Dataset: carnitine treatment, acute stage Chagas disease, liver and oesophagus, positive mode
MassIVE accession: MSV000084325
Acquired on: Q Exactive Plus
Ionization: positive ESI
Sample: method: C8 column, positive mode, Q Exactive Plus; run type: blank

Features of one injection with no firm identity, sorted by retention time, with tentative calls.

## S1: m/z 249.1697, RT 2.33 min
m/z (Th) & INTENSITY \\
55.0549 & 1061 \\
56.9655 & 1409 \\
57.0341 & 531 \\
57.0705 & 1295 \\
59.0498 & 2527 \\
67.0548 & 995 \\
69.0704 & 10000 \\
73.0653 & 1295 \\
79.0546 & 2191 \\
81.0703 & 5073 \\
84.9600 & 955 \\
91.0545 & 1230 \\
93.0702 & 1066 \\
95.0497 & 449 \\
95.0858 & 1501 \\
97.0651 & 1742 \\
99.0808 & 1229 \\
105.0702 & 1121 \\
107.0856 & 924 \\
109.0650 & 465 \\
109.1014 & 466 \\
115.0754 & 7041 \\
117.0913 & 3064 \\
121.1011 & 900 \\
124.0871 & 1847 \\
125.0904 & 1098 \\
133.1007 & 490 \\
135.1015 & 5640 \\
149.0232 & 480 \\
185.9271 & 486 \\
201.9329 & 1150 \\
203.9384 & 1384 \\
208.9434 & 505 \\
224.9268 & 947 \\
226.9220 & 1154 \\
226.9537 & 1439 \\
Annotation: Ion formula probably C12H25O5+. Confidence 0.63.
Peaks: 55.0549: C4H7+; 57.0341: C3H5O+; 57.0705: C4H9+; 59.0498: C3H7O+; 67.0548: C5H7+; 69.0704: C5H9+; 73.0653: C4H9O+; 79.0546: C6H7+; 81.0703: C6H9+; 91.0545: C7H7+; 93.0702: C7H9+; 95.0497: C6H7O+; 95.0858: C7H11+; 97.0651: C6H9O+; 99.0808: C6H11O+; 105.0702: C8H9+; 107.0856: C8H11+; 109.0650: C7H9O+; 109.1014: C8H13+; 115.0754: C6H11O2+; 117.0913: C6H13O2+; 121.1011: C9H13+; 133.1007: C10H13+; 135.1015: C6H15O3+

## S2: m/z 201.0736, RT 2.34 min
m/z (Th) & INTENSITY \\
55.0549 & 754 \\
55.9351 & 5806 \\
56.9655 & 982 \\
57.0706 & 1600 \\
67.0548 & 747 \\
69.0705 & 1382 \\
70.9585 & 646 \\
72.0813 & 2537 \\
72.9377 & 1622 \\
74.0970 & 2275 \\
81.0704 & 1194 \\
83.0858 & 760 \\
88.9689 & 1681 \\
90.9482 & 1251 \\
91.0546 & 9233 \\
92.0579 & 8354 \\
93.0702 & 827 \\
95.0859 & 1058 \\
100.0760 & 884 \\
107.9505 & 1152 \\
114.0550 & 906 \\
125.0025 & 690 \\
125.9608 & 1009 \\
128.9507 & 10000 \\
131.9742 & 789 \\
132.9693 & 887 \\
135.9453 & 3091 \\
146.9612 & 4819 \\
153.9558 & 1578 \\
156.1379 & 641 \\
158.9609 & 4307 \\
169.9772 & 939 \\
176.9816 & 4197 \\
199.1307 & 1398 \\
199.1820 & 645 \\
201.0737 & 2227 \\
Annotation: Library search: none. Formula: undetermined. Small ions: 91.0546 C7H7+, 69.0705 C5H9+, 57.0706 C4H9+, 55.0549 C4H7+. Commonly read as 91.0546 (benzyl or tropylium), though other structures fit.

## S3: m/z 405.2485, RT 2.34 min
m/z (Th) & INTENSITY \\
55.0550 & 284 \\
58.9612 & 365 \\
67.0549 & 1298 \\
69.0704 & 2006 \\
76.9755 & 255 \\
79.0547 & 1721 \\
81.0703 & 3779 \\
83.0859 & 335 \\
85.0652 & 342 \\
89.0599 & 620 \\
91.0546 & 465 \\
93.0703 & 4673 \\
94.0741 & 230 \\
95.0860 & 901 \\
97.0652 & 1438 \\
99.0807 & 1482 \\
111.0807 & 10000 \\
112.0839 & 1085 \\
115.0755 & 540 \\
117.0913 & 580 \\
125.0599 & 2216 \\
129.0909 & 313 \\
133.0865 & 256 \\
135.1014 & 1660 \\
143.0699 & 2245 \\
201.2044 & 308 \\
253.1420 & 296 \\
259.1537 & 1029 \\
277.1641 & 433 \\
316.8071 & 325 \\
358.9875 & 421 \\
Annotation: C20H37O8+; most likely C20H36O8 as [M+H]+. No structure assigned. Confidence 0.72.
Peaks: 67.0549: C5H7+; 69.0704: C5H9+; 79.0547: C6H7+; 81.0703: C6H9+; 89.0599: C4H9O2+; 91.0546: C7H7+; 93.0703: C7H9+; 95.0860: C7H11+; 97.0652: C6H9O+; 99.0807: C6H11O+; 111.0807: C7H11O+; 115.0755: C6H11O2+; 117.0913: C6H13O2+; 125.0599: C7H9O2+; 135.1014: C6H15O3+; 143.0699: C7H11O3+; 259.1537: C13H23O5+; 277.1641: C13H25O6+

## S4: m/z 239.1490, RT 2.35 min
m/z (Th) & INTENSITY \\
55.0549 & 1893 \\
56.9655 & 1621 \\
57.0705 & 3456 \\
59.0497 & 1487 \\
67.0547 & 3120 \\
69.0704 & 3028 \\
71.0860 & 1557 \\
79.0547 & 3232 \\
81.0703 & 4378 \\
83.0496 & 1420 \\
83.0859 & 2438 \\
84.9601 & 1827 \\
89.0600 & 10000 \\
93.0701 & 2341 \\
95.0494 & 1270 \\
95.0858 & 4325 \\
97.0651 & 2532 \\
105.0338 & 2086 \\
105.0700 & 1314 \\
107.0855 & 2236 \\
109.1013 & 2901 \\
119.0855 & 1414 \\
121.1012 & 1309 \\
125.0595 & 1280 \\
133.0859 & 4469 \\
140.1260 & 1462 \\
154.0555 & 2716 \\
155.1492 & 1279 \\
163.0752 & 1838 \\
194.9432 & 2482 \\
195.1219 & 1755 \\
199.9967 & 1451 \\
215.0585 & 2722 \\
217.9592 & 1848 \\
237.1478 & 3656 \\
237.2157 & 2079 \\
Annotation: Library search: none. Tentative formulas, best first: C10H23O6+ (score 0.74, explains 77%). Top candidate: [M+H]+ of C10H22O6. Under C10H23O6+: assigned ions: 195.1219 C8H19O5+, 133.0859 C6H13O3+, 125.0595 C7H9O2+, 121.1012 C9H13+, 119.0855 C9H11+, 109.1013 C8H13+, 107.0855 C8H11+, 105.0700 C8H9+, 105.0338 C7H5O+, 97.0651 C6H9O+, 95.0858 C7H11+, 95.0494 C6H7O+, 93.0701 C7H9+, 89.0600 C4H9O2+, 83.0859 C6H11+, 83.0496 C5H7O+, 81.0703 C6H9+, 79.0547 C6H7+, 71.0860 C5H11+, 69.0704 C5H9+, 67.0547 C5H7+, 59.0497 C3H7O+, 57.0705 C4H9+, 55.0549 C4H7+.

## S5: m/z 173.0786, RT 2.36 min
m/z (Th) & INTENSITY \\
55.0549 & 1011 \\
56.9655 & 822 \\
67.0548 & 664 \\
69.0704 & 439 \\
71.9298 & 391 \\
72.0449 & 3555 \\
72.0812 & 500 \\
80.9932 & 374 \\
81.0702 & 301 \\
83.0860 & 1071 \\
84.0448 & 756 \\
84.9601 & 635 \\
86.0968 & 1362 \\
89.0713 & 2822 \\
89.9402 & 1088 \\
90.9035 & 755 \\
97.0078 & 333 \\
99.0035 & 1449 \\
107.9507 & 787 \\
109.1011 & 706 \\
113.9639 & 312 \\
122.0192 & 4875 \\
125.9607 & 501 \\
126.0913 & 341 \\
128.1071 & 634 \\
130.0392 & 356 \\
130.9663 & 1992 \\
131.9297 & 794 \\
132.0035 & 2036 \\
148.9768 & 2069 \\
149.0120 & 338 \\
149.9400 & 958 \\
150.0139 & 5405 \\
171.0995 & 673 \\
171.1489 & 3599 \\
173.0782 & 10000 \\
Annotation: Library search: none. Formula: undetermined.

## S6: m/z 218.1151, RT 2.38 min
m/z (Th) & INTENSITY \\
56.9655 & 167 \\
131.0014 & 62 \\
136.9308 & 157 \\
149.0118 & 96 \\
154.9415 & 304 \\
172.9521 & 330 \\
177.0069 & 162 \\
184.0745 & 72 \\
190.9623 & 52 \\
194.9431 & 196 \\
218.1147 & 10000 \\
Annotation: Ion formula C11H17NNaO2+; adduct and structure open. Another ion of the same compound would help confirm this.

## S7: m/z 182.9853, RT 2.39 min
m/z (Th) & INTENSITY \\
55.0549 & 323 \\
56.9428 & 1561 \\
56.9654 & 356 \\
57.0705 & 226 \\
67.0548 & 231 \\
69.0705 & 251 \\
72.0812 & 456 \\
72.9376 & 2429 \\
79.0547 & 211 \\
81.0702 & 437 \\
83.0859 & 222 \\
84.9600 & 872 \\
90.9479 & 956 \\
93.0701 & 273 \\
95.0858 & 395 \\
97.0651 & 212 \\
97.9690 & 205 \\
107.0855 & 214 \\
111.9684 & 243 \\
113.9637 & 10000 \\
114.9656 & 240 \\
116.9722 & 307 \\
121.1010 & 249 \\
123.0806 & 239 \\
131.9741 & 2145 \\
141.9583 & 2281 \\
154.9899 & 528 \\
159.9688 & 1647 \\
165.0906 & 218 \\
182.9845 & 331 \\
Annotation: Likely inorganic or metal-containing ion. Confidence 0.80.

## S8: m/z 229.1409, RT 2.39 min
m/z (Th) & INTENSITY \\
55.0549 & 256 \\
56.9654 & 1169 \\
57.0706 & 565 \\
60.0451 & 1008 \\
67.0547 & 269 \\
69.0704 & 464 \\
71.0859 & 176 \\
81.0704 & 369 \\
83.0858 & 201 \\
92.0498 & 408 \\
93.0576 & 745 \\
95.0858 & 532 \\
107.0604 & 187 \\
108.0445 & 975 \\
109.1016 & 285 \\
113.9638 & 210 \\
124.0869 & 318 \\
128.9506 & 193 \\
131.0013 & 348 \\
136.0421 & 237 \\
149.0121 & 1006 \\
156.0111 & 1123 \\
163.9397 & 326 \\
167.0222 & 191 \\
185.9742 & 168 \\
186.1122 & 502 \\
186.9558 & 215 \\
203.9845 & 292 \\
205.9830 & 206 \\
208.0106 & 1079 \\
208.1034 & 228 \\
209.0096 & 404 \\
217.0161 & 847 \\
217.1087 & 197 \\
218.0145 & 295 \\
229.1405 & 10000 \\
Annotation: Ion formula probably C10H22NaO4+. The call may need more than this one scan.

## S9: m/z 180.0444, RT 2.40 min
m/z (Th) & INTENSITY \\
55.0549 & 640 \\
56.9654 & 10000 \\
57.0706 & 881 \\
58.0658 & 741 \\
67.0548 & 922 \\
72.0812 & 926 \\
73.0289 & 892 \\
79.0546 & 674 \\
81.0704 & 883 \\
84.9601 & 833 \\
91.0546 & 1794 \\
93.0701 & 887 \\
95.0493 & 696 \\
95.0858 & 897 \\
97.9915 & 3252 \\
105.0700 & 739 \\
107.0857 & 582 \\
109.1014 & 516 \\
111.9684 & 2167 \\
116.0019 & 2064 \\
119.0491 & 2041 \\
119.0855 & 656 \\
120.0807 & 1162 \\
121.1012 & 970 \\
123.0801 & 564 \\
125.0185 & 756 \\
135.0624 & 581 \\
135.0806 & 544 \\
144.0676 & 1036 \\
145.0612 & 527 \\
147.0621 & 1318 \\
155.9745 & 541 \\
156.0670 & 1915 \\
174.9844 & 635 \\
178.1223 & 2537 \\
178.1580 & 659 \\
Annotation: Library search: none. Formula: undetermined. Losses from the precursor: HCl to 144.0676. Small ions: 105.0700 C8H9+, 73.0289 C3H5O2+, 72.0812 C4H10N+, 67.0548 C5H7+, 58.0658 C3H8N+, 57.0706 C4H9+, 55.0549 C4H7+.

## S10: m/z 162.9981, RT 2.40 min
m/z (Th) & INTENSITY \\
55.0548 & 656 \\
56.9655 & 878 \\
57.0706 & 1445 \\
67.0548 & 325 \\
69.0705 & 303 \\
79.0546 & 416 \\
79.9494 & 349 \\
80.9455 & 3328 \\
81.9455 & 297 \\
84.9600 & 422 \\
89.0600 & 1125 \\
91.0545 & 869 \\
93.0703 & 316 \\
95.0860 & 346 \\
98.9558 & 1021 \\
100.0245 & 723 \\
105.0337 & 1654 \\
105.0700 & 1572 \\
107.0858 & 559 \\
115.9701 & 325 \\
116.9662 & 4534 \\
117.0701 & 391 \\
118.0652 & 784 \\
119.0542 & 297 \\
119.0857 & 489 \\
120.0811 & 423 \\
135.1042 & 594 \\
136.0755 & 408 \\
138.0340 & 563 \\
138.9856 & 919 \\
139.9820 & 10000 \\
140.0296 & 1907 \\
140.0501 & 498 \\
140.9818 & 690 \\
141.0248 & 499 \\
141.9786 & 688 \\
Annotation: Likely inorganic or metal-containing ion. This scan alone may not settle the call. Confidence 0.78.

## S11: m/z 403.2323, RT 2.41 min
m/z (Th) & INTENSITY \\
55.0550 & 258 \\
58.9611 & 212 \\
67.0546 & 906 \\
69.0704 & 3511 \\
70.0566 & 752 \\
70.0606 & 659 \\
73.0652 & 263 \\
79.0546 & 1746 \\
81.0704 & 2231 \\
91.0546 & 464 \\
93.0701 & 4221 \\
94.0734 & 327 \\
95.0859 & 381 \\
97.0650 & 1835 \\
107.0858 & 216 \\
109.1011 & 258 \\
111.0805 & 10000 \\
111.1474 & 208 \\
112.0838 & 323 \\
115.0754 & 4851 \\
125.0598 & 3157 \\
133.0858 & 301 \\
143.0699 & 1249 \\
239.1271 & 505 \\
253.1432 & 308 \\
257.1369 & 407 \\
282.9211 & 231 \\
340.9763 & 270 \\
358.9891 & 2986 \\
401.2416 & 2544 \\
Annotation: C20H35O8+; most likely C20H34O8 as [M+H]+. No structure assigned. Confidence 0.74.
Peaks: 67.0546: C5H7+; 69.0704: C5H9+; 79.0546: C6H7+; 81.0704: C6H9+; 91.0546: C7H7+; 93.0701: C7H9+; 97.0650: C6H9O+; 111.0805: C7H11O+; 115.0754: C6H11O2+; 125.0598: C7H9O2+; 143.0699: C7H11O3+; 239.1271: C13H19O4+

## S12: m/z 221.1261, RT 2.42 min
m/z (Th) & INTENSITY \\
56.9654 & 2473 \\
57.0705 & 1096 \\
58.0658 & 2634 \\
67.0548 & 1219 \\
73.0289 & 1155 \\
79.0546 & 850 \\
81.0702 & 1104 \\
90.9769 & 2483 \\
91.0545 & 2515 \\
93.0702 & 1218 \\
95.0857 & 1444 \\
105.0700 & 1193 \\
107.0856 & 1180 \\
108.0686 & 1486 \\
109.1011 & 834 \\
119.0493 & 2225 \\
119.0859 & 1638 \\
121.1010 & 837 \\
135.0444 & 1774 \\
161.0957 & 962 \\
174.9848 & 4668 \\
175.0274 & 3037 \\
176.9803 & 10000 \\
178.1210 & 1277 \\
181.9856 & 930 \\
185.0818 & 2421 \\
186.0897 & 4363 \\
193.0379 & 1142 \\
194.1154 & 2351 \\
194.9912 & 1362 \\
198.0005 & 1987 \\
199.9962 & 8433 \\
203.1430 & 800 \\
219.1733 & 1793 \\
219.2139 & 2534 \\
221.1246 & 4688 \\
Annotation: Ion formula probably C10H18N2NaO2+. Another ion of the same compound would help confirm this.

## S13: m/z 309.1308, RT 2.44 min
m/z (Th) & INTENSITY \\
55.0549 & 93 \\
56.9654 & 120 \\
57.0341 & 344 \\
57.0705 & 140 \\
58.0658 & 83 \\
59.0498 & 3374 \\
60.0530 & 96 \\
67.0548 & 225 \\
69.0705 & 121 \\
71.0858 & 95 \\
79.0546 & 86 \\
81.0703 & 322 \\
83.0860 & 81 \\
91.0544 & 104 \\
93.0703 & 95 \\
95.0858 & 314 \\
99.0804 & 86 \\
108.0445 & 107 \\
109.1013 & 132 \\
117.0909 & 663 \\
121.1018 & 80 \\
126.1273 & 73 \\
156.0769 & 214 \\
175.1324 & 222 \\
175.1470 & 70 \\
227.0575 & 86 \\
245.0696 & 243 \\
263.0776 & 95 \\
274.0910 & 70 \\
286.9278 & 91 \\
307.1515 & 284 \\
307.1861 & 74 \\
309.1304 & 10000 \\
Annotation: Ion formula probably C14H22NaO6+. This scan alone may not settle the call. Confidence 0.81.
Peaks: 57.0341: C3H5O+; 57.0705: C4H9+; 59.0498: C3H7O+; 67.0548: C5H7+; 81.0703: C6H9+; 95.0858: C7H11+; 117.0909: C6H13O2+; 175.1324: C9H19O3+; 309.1304: C14H22NaO6+ (precursor)

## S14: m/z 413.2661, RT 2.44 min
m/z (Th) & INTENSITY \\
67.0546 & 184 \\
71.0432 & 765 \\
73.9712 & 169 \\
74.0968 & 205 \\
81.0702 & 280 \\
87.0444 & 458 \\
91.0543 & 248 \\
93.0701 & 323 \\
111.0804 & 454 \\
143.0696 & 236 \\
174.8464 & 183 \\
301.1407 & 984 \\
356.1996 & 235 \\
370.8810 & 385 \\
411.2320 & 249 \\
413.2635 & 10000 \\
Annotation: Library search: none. Formula: undetermined. Small ions: 93.0701 C7H9+, 91.0543 C7H7+, 87.0444 C4H7O2+, 81.0702 C6H9+, 74.0968 C4H12N+, 67.0546 C5H7+. Commonly read as 91.0543 (benzyl or tropylium), though other structures fit.

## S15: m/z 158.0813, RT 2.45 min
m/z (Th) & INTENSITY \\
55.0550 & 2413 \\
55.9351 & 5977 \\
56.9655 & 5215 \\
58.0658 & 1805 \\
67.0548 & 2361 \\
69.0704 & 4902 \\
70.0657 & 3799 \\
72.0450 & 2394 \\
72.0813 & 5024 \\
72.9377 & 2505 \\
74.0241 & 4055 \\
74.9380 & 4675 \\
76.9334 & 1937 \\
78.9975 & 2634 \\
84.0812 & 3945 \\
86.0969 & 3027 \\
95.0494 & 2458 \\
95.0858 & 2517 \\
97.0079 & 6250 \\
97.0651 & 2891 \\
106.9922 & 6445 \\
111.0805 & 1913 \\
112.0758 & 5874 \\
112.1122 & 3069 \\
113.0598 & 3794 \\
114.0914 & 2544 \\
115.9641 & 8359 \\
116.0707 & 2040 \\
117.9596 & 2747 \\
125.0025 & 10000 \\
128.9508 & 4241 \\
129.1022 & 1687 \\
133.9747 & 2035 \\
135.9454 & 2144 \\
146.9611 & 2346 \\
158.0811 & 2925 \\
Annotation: C7H12NO3+; most likely C7H11NO3 as [M+H]+. No structure assigned.
